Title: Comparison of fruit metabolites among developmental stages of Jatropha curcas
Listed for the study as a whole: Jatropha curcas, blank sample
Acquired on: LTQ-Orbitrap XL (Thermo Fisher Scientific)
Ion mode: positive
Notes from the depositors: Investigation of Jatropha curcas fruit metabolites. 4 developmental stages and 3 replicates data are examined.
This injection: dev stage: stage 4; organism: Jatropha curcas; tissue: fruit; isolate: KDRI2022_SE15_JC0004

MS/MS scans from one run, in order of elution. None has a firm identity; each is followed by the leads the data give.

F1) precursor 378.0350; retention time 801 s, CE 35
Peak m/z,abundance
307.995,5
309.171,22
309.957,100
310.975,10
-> Reads as inorganic or metal-containing ion. This scan alone may not settle the call.

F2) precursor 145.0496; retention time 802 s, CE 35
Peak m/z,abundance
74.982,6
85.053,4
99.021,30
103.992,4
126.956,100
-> Best ion formula, uncertain: C6H9O4+. This scan alone may not settle the call. Some main peaks are unassigned, so the spectrum may be mixed.

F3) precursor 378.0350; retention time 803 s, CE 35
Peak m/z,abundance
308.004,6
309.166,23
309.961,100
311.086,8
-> Reads as inorganic or metal-containing ion. This scan alone may not settle the call.

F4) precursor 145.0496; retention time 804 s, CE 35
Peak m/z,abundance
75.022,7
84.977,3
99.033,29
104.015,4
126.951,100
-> Best ion formula, uncertain: C6H9O4+. This scan alone may not settle the call. Some main peaks are unassigned, so the spectrum may be mixed.

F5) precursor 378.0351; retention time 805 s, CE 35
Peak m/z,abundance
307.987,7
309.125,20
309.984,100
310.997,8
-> Reads as inorganic or metal-containing ion. This scan alone may not settle the call.

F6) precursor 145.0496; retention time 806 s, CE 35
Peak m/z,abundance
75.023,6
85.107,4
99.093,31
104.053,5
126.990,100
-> Best ion formula, uncertain: C6H9O4+. This scan alone may not settle the call. Some main peaks are unassigned, so the spectrum may be mixed.

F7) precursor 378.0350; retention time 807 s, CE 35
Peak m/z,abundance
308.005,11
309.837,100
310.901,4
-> Reads as inorganic or metal-containing ion. This scan alone may not settle the call.

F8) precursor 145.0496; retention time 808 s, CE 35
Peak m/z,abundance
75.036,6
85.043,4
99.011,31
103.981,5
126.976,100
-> Best ion formula, uncertain: C6H9O4+. This scan alone may not settle the call. Some main peaks are unassigned, so the spectrum may be mixed.
